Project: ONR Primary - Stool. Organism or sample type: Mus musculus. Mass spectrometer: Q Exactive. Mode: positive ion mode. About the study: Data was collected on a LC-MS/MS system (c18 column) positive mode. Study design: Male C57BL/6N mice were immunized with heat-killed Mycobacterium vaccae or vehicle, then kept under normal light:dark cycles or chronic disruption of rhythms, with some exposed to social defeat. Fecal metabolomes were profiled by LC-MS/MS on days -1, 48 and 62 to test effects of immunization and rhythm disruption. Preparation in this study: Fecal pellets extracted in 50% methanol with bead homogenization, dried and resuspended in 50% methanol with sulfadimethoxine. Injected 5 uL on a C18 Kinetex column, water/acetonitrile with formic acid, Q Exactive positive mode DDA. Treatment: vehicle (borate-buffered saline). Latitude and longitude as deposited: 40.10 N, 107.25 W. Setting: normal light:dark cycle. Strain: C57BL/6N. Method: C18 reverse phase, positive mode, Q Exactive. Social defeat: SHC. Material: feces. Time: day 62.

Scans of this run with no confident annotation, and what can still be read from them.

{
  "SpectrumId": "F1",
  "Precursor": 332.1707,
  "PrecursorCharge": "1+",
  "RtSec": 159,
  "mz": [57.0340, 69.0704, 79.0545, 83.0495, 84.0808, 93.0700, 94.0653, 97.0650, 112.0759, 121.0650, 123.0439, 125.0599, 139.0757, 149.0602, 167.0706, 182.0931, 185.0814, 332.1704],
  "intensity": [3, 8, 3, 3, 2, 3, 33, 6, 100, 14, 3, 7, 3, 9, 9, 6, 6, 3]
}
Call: Best ion formula, uncertain: C15H26NO7+. (p = 0.68).
Peak formulas, by exact mass: 69.0704: C5H9+ | 94.0653: C6H8N+ | 97.0650: C6H9O+ | 112.0759: C6H10NO+ | 121.0650: C8H9O+ | 125.0599: C7H9O2+ | 149.0602: C9H9O2+ (loss of C6H17NO5) | 167.0706: C9H11O3+ (loss of C6H15NO4) | 185.0814: C9H13O4+ (loss of C6H13NO3) | 332.1704: C15H26NO7+ precursor

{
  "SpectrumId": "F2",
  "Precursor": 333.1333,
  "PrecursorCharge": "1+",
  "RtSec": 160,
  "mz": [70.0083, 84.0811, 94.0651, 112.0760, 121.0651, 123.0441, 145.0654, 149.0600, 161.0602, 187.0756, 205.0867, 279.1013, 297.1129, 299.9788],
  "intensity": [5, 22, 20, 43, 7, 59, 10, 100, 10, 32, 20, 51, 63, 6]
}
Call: Losses from the precursor: 2 H2O to 297.1129, 3 H2O to 279.1013, C6H10O4 to 187.0756. Low-mass fragments fit 123.0441 C7H7O2+, 121.0651 C8H9O+, 112.0760 C6H10NO+, 94.0651 C6H8N+, 84.0811 C5H10N+.

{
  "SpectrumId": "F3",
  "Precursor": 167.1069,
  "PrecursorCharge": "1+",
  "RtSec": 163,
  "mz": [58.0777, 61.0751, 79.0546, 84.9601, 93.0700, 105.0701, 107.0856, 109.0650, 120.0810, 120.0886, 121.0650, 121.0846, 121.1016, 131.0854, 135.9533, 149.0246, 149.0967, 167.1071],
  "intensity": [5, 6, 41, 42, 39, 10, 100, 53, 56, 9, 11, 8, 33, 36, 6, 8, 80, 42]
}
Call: Losses from the precursor: H2O to 149.0967, 2 H2O to 131.0854, CH2O2 to 121.1016, C2H4O2 to 107.0856. Low-mass fragments fit 149.0967 C10H13O+, 121.1016 C9H13+, 121.0650 C8H9O+, 120.0810 C8H10N+, 109.0650 C7H9O+, 107.0856 C8H11+, 105.0701 C8H9+, 93.0700 C7H9+, 79.0546 C6H7+.

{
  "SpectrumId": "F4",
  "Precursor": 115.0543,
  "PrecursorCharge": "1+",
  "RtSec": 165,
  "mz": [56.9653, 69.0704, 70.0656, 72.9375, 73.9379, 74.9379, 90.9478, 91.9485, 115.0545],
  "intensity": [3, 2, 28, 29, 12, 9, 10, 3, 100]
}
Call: Unknown.

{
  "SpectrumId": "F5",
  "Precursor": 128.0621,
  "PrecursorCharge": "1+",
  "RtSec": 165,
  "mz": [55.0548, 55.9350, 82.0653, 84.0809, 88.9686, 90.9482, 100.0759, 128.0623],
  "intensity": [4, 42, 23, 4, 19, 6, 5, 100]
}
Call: Likely inorganic or metal-containing ion. A better scan would help confirm this. (p = 0.78)

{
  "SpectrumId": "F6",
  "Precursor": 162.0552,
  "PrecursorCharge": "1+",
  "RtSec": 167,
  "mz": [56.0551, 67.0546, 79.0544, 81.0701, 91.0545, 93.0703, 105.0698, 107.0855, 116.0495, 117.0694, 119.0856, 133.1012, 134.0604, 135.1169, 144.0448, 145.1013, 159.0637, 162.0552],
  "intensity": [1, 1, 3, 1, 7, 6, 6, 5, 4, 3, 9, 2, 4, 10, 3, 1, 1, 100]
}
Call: Best ion formula, uncertain: C9H8NO2+.

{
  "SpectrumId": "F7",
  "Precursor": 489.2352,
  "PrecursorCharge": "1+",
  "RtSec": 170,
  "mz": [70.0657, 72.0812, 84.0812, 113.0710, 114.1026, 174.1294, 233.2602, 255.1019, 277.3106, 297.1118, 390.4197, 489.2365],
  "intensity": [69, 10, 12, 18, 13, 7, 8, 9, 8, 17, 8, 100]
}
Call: Best ion formula, uncertain: C24H33N4O7+. A better scan would help confirm this. (p = 0.70).
Peak formulas, by exact mass: 70.0657: C4H8N+ | 72.0812: C4H10N+ | 84.0812: C5H10N+ | 113.0710: C5H9N2O+ | 114.1026: C5H12N3+ | 255.1019: C16H15O3+ | 297.1118: C18H17O4+ (loss of C6H16N4O3) | 489.2365: C24H33N4O7+ precursor

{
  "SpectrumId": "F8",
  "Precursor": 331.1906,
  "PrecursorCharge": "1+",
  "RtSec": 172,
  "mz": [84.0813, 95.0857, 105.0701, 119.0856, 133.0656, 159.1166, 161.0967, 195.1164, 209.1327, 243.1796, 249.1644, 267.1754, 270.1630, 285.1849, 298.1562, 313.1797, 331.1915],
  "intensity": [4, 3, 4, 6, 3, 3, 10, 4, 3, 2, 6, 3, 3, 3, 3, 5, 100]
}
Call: Losses from the precursor: H2O to 313.1797, CH2O2 to 285.1849, CH2O2 + H2O to 267.1754. Low-mass fragments fit 159.1166 C12H15+, 119.0856 C9H11+, 105.0701 C8H9+, 95.0857 C7H11+, 84.0813 C5H10N+.

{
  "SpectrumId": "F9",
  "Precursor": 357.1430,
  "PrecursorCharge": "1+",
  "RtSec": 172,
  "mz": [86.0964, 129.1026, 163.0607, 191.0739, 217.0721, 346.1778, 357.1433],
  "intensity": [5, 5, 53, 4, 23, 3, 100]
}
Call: Best ion formula, uncertain: C17H22N2NaO5+. Another ion of the same compound would help confirm this. (p = 0.72).
Peak formulas, by exact mass: 86.0964: C5H12N+ | 129.1026: C6H13N2O+ | 163.0607: C6H11O5+ (loss of C11H11N2Na) | 217.0721: C10H12NNaO3+• | 357.1433: C17H22N2NaO5+ precursor

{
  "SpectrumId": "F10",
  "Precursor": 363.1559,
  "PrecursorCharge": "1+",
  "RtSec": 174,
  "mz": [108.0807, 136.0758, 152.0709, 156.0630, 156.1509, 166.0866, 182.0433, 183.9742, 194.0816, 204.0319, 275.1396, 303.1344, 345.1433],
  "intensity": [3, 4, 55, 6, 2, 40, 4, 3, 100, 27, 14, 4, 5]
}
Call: Best ion formula, uncertain: C18H23N2O6+. (p = 0.50).
Peak formulas, by exact mass: 152.0709: C8H10NO2+ | 166.0866: C9H12NO2+ (loss of C9H11NO4) | 194.0816: C10H12NO3+ (loss of C8H11NO3) | 275.1396: C15H19N2O3+ (loss of C3H4O3) | 303.1344: C16H19N2O4+ (loss of C2H4O2)

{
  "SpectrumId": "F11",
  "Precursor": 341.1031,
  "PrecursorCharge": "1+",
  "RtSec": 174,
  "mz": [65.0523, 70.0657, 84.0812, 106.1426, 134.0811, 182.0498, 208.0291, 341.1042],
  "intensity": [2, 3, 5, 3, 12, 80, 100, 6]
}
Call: Best ion formula, uncertain: C19H17O6+. A better scan would help confirm this.

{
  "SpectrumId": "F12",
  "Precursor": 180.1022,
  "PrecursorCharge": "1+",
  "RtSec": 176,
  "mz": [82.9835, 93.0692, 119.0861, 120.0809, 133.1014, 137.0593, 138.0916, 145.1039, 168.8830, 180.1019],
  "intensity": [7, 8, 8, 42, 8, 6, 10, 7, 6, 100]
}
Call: Losses from the precursor: C2H2O to 138.0916, C2H4O2 to 120.0809. Tentative formulas, best first: C10H14NO2+ (score 0.56, explains 63%). Top candidate: [M+H]+ of C10H13NO2. If C10H14NO2+: fragment formulas: 138.0916 C8H12NO+, 137.0593 C8H9O2+, 120.0809 C8H10N+, 119.0861 C9H11+, 93.0692 C7H9+.

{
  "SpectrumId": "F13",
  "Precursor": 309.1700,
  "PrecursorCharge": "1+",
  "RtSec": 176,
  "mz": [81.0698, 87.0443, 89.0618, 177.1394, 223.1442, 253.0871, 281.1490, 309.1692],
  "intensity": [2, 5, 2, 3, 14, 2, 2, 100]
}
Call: Low-mass fragments fit 87.0443 C4H7O2+, 81.0698 C6H9+.

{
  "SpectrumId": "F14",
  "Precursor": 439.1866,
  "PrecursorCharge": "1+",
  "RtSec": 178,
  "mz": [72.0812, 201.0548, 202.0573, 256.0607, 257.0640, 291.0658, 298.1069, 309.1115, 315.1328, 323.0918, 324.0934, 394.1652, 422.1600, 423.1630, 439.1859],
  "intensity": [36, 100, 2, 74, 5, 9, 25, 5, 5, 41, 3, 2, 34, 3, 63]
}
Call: Likely formula C24H26N2O6 ([M+H]+, ion C24H27N2O6+). (p = 0.87).
Peak formulas, by exact mass: 72.0812: C4H10N+ | 201.0548: C12H9O3+ | 256.0607: C14H10NO4+ (loss of C10H17NO2) | 291.0658: C18H11O4+ (loss of C6H16N2O2) | 298.1069: C17H16NO4+ (loss of C7H11NO2) | 309.1115: C19H17O4+ (loss of C5H10N2O2) | 323.0918: C19H15O5+ (loss of C5H12N2O) | 422.1600: C24H24NO6+ (loss of NH3) | 439.1859: C24H27N2O6+ precursor

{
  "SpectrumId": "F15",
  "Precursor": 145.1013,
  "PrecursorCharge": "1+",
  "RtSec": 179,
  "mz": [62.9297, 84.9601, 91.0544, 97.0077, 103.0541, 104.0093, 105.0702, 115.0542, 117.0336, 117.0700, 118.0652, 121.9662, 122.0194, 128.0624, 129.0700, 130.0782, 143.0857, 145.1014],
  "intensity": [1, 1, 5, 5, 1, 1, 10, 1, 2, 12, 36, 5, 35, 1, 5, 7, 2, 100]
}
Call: Composition C11H13+; not identified further. A better scan would help confirm this.
